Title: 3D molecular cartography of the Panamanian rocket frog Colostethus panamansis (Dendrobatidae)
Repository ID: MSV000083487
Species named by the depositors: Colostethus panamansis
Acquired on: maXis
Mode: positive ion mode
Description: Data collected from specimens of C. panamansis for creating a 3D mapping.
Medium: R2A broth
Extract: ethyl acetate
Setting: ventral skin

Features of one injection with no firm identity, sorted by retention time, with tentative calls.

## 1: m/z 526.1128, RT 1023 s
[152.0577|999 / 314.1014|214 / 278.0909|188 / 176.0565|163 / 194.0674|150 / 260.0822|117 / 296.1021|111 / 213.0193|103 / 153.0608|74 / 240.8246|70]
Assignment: Ranked ion formulas (unconfirmed): C21H24N3O11S+, score 0.10.

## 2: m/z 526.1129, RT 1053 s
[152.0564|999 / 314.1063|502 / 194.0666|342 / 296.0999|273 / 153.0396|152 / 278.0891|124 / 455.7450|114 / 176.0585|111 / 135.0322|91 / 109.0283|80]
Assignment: Likely formula C16H24N5O13P ([M+H]+, ion C16H25N5O13P+). Likely class: Purine nucleotides. Confidence 0.78.
Fragment ions: 109.0283 = C6H5O2+

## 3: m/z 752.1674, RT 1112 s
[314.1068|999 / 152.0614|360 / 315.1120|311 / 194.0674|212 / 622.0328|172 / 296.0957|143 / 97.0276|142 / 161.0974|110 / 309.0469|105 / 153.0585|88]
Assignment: Ranked ion formulas (unconfirmed): C32H34NO20+, score 0.35.

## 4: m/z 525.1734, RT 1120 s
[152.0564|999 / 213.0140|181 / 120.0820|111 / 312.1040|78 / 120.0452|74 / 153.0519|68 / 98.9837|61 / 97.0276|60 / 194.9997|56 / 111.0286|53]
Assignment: Ranked ion formulas (unconfirmed): C23H29N2O12+, score 0.09.

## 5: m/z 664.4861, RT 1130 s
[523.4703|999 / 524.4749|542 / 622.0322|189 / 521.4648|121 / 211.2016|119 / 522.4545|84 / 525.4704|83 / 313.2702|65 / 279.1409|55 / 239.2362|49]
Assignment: Tentative composition C35H71NO8P+. Likely class: Glycerophospholipids. Confidence 0.74.
Fragment ions: 239.2362 = C16H31O+; 313.2702 = C19H37O3+; 521.4648 = C30H66O4P+; 522.4545 = C32H60NO4+; 523.4703 = C33H63O4+

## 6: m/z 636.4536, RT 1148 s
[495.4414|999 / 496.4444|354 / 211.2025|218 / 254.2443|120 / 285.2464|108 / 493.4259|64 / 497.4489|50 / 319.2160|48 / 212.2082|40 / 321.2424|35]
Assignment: Likely formula C33H66NO8P ([M+H]+, ion C33H67NO8P+). Likely class: Glycerophospholipids. Confidence 0.74.
Fragment ions: 493.4259 = C31H57O4+; 495.4414 = C31H59O4+

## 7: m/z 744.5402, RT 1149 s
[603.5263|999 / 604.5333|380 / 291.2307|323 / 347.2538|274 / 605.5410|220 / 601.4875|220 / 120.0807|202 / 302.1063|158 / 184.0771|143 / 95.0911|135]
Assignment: Precursor loses C2H8NO4P to 603.5263.

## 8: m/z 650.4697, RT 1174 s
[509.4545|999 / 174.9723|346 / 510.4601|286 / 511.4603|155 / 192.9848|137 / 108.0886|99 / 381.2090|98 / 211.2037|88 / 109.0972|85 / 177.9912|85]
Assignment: Tentative composition C34H69NO8P+. Confidence 0.74.
Fragment ions: 177.9912 = C4H5NO5P+; 211.2037 = C14H27O+; 509.4545 = C32H61O4+

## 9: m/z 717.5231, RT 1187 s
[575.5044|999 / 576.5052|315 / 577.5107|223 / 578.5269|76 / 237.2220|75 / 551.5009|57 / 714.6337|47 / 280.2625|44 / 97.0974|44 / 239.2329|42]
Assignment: Tentative composition C39H75NO8P+. What was isolated is the M+1 isotope of that ion. Confidence 0.59.

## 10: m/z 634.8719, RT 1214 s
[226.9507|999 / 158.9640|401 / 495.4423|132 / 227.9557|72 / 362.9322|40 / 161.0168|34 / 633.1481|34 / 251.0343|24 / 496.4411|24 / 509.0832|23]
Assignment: Reads as inorganic or metal-containing ion. Confidence 0.80.

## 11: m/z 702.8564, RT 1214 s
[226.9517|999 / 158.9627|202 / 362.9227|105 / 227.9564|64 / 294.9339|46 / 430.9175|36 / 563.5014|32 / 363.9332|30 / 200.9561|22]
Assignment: Reads as salt cluster ion (C7H14O21P2Na9+). This scan alone may not settle the call. Confidence 0.76.

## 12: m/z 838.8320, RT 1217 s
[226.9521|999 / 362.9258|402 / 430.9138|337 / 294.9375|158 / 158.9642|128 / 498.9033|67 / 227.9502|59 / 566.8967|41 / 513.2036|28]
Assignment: Reads as salt cluster ion (C9H8O17F12P2Na7+). Confidence 0.76.

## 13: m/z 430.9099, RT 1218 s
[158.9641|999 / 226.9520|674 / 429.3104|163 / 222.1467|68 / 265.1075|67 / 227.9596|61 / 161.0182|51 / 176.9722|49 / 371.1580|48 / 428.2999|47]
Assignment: Reads as salt cluster ion (C6O6F9Na4+). Confidence 0.89.

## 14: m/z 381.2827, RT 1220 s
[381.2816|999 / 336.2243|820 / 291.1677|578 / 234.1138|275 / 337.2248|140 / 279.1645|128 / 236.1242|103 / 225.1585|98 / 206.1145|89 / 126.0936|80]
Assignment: Tentative composition C20H37N4O3+. This scan alone may not settle the call.

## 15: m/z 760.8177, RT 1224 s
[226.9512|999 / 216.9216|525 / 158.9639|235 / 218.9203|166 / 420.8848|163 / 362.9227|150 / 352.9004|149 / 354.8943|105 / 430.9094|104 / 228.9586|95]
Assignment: Reads as salt cluster ion (C10H10O20ClNa12+). Confidence 0.61.
